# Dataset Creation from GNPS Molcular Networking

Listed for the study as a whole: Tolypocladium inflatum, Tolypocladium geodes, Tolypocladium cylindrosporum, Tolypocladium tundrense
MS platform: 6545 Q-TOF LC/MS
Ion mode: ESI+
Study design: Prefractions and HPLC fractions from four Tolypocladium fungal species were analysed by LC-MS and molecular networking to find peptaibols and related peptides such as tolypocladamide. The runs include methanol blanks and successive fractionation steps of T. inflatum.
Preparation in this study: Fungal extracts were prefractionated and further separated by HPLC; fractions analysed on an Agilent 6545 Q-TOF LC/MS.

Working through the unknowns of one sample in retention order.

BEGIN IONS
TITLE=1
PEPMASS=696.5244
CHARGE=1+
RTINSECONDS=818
55.054 441 C4H7+
57.068 79
59.060 167
60.055 108
69.069 194 C5H9+
81.070 274 C6H9+
83.085 206 C6H11+
89.059 562 C4H9O2+
93.071 117 C7H9+
95.085 505 C7H11+
97.099 134
99.044 100 C5H7O2+
111.113 90
131.083 74
135.119 155
147.113 73
257.220 120
309.277 999 C20H37O2+
310.281 174
311.283 67
340.974 68
674.365 95
END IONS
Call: [M+NH4]+ of C36H70O11; a weak lead is CCCCCCCCC=CCCCCCCCC(=O)OCCOCCOCCOCCOCCOCCOCCOCCOCCO or something close to it. Confidence 0.60.
Candidates for C36H70O11 [M+NH4]+, with the chance of each: CCCCCCCCC=CCCCCCCCC(=O)OCCOCCOCCOCCOCCOCCOCCOCCOCCO 0.60 | other 0.40

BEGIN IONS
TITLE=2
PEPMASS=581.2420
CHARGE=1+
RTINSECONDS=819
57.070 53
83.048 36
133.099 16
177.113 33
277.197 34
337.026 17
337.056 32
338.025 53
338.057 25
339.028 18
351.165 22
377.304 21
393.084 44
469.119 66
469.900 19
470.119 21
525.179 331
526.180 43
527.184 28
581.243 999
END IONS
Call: Losses from the precursor: C4H8 to 525.179. By mass alone: 57.070 C4H9+. Formula: undetermined. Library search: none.

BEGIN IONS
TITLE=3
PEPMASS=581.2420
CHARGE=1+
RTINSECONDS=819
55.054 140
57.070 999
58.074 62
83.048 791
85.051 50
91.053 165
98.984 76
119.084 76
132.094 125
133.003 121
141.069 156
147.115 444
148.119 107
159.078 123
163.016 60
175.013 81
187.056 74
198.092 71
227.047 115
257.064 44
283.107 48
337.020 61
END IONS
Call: By mass alone: 141.069 C11H9+, 91.053 C7H7+, 57.070 C4H9+, 55.054 C4H7+. Formula: undetermined. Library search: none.

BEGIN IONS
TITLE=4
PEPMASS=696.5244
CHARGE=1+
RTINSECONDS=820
60.057 222
89.059 213 C4H9O2+
133.087 321
134.088 74
166.130 73
177.109 150
193.157 95
309.277 999 C20H37O2+
310.280 234
311.278 68
340.284 59 C20H38NO3+
354.304 79
397.327 198
566.990 67
585.516 65
659.286 458
679.494 139 C36H71O11+ (loss of NH3)
680.497 108 C35H70NO11+ (loss of CH4)
683.408 65
683.530 87
687.392 107
696.520 516 C36H74NO11+ precursor
END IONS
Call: Best ion formula, uncertain: C36H74NO11+. Confidence 0.54.
Candidates for C36H70O11 [M+NH4]+, with the chance of each: CCCCCCCCC=CCCCCCCCC(=O)OCCOCCOCCOCCOCCOCCOCCOCCOCCO 0.13 | other 0.87

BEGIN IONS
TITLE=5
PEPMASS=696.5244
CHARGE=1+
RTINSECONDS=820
64.977 56
89.059 131 C4H9O2+
90.062 57
90.977 107
109.105 46
133.084 79
139.075 53 C8H11O2+
177.115 82
309.277 999 C20H37O2+
310.280 265
659.284 199
END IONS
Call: Ion C36H74NO11+, likely [M+NH4]+ of C36H70O11; structure open. A better scan would help confirm this. Confidence 0.70.
Candidates for C36H70O11 [M+NH4]+, with the chance of each: CCCCCCCCC=CCCCCCCCC(=O)OCCOCCOCCOCCOCCOCCOCCOCCOCCO 0.24 | other 0.76

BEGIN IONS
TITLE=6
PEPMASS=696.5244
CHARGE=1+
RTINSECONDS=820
55.053 81
57.068 84
58.065 137
69.069 304 C5H9+
81.068 234
83.086 292 C6H11+
89.058 111
95.084 176
99.042 48
109.102 184 C8H13+
119.084 63
121.102 118
123.113 88
133.084 90
135.115 55
147.117 74 C11H15+
179.179 76 C13H23+
214.118 150
309.279 999 C20H37O2+
310.278 340
317.161 56 C15H25O7+
365.133 69
END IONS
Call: Ion C36H74NO11+, likely [M+NH4]+ of C36H70O11; structure open. A better scan would help confirm this. Confidence 0.70.
Candidates for C36H70O11 [M+NH4]+, with the chance of each: CCCCCCCCC=CCCCCCCCC(=O)OCCOCCOCCOCCOCCOCCOCCOCCOCCO 0.24 | other 0.76

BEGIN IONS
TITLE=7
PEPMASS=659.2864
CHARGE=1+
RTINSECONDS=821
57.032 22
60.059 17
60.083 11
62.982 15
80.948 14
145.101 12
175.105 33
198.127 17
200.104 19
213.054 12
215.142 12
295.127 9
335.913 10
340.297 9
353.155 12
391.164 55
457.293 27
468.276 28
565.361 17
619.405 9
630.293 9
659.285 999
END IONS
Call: Best ion formula, uncertain: C33H50NaO8P2+. This ion alone may not settle the call.

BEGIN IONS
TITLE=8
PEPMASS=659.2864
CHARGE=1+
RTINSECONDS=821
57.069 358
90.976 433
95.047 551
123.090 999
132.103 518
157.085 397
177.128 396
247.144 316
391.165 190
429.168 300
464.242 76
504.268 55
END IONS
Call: Best ion formula, uncertain: C33H50NaO8P2+. This ion alone may not settle the call.
